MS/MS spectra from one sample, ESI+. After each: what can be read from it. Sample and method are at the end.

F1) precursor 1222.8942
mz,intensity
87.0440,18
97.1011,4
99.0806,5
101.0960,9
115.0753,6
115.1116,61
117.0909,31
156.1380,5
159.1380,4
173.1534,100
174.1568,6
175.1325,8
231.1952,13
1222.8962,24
By mass alone: 173.1534 C10H21O2+, 117.0909 C6H13O2+, 115.1116 C7H15O+, 115.0753 C6H11O2+, 101.0960 C6H13O+, 99.0806 C6H11O+, 87.0440 C4H7O2+. No confident formula. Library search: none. Retention time: 9.9 min.

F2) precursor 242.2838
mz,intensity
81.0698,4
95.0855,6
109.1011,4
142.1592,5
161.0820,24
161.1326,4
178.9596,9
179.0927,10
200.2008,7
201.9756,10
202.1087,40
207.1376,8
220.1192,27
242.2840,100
Best ion formula, uncertain: C16H36N+. The call may need more than this one scan. Retention time: 10.2 min.

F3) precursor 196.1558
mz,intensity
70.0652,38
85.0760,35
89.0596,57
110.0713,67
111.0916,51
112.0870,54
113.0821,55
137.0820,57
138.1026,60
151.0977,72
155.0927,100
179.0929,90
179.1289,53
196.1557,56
Best ion formula, uncertain: C9H18N5+. (p = 0.88). Retention time: 10.5 min.
Fragment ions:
- m/z 196.1557 C9H18N5+ (precursor)
- m/z 179.1289 C9H15N4+
- m/z 151.0977 C7H11N4+
- m/z 138.1026 C7H12N3+
- m/z 137.0820 C6H9N4+
- m/z 113.0821 C4H9N4+
- m/z 112.0870 C5H10N3+
- m/z 111.0916 C6H11N2+
- m/z 110.0713 C5H8N3+
- m/z 85.0760 C4H9N2+
- m/z 70.0652 C4H8N+

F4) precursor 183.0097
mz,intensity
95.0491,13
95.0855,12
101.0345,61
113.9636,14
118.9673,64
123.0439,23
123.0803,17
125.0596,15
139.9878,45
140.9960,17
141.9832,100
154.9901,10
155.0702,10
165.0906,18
By mass alone: 123.0439 C7H7O2+, 95.0491 C6H7O+. No confident formula. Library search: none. Retention time: 10.5 min.

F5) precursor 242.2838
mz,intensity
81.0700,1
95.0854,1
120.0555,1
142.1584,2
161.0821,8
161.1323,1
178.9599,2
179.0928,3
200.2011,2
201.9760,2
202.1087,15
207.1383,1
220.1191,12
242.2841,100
Best ion formula, uncertain: C16H36N+. The call may need more than this one scan. Retention time: 10.6 min.

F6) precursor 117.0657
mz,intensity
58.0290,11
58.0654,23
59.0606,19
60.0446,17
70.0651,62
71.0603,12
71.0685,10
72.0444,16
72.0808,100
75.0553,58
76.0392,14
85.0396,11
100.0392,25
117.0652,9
C4H9N2O2+; most likely C4H8N2O2 as [M+H]+. No structure assigned. (p = 0.92). Retention time: 10.6 min.
Fragment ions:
- m/z 117.0652 C4H9N2O2+ (precursor)
- m/z 100.0392 C4H6NO2+
- m/z 85.0396 C3H5N2O+
- m/z 76.0392 C2H6NO2+
- m/z 75.0553 C2H7N2O+
- m/z 72.0444 C3H6NO+
- m/z 71.0603 C3H7N2+
- m/z 60.0446 C2H6NO+
- m/z 59.0606 C2H7N2+
- m/z 58.0654 C3H8N+
- m/z 58.0290 C2H4NO+
Possible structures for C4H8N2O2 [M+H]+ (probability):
- CC(=O)NNC(C)=O, p=0.11
- N-Acetylglycinamide, CC(=O)NCC(N)=O, p=0.04
- not listed, p=0.85

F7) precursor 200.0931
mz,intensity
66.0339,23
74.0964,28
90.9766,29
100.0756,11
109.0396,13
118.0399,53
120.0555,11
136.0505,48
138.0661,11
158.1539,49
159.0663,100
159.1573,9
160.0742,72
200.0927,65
Best ion formula, uncertain: C10H10N5+. (p = 0.79). Retention time: 11.1 min.
Fragment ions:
- m/z 200.0927 C10H10N5+ (precursor)
- m/z 160.0742 C8H8N4+•
- m/z 159.0663 C8H7N4+
- m/z 120.0555 C6H6N3+
- m/z 118.0399 C6H4N3+
- m/z 66.0339 C4H4N+

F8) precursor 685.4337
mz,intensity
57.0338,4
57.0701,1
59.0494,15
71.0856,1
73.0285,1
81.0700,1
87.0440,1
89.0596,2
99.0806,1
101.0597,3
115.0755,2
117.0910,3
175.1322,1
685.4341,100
[M+Na]+ of C42H63O4P, probably Tris(2,4-di-tert-butylphenyl)phosphate, CC(C)(C)c1ccc(OP(=O)(Oc2ccc(C(C)(C)C)cc2C(C)(C)C)Oc2ccc(C(C)(C)C)cc2C(C)(C)C)c(C(C)(C)C)c1. Class: Organic phosphoric acids and derivatives. Another ion of the same compound would help confirm this. (p = 0.80). Retention time: 11.2 min.
Fragment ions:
- m/z 685.4341 C42H63NaO4P+ (precursor)
- m/z 99.0806 C6H11O+
- m/z 81.0700 C6H9+
- m/z 71.0856 C5H11+
- m/z 59.0494 C3H7O+
- m/z 57.0701 C4H9+ (*C(C)(C)C)
- m/z 57.0338 C3H5O+

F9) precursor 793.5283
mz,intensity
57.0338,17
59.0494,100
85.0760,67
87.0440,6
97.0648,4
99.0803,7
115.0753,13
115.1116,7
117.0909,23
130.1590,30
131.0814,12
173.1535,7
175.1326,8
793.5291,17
By mass alone: 173.1535 C10H21O2+, 131.0814 C5H11N2O2+, 130.1590 C8H20N+, 117.0909 C6H13O2+, 115.1116 C7H15O+, 115.0753 C6H11O2+, 99.0803 C6H11O+, 87.0440 C4H7O2+, 85.0760 C4H9N2+, 59.0494 C3H7O+, 57.0338 C3H5O+. No confident formula. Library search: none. Retention time: 11.3 min.

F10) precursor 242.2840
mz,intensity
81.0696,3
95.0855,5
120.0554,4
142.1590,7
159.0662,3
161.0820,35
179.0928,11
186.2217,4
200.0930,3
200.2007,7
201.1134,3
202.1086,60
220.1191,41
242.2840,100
Best ion formula, uncertain: C16H36N+. The call may need more than this one scan. Much of the strong signal is not assigned to this ion. Retention time: 11.3 min.

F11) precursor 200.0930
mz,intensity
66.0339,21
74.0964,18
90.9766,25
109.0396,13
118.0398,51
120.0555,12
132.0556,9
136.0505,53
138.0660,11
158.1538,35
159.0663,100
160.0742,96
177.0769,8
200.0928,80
Best ion formula, uncertain: C10H10N5+. (p = 0.79). Retention time: 11.8 min.
Fragment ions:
- m/z 200.0928 C10H10N5+ (precursor)
- m/z 160.0742 C8H8N4+•
- m/z 159.0663 C8H7N4+
- m/z 132.0556 C7H6N3+
- m/z 120.0555 C6H6N3+
- m/z 118.0398 C6H4N3+
- m/z 66.0339 C4H4N+

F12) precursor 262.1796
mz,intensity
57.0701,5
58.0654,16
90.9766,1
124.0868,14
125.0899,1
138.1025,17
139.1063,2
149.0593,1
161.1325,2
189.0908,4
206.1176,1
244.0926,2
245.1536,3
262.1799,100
Ion formula C16H24NO2+; adduct and structure open. Retention time: 12.1 min.

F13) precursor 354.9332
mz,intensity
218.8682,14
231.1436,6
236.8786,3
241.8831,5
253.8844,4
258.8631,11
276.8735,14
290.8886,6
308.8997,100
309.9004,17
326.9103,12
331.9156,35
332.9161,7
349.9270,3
Reads as inorganic or metal-containing ion. (p = 0.80). Retention time: 12.1 min.

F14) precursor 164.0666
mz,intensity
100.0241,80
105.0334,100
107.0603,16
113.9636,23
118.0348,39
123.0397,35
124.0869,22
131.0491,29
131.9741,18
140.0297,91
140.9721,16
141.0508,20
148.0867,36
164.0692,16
No confident formula. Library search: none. Retention time: 12.3 min.

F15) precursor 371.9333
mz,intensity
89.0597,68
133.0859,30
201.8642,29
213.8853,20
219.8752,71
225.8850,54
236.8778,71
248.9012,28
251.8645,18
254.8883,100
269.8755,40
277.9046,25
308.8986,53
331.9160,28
Reads as inorganic or metal-containing ion. (p = 0.80). Retention time: 12.4 min.

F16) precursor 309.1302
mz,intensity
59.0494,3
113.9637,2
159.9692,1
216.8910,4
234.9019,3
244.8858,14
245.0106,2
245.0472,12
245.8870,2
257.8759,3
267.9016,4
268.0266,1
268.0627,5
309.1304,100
Best ion formula, uncertain: C14H22NaO6+. Another ion of the same compound would help confirm this. Retention time: 12.4 min.

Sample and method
Source given for the study: built environment
Acquired on: Q Exactive
Run details: method: C18 positive ESI Q Exactive Plus; material: metal surface swab; extract: 50% ethanol; setting: research building; surface location: door_handle_lab
Data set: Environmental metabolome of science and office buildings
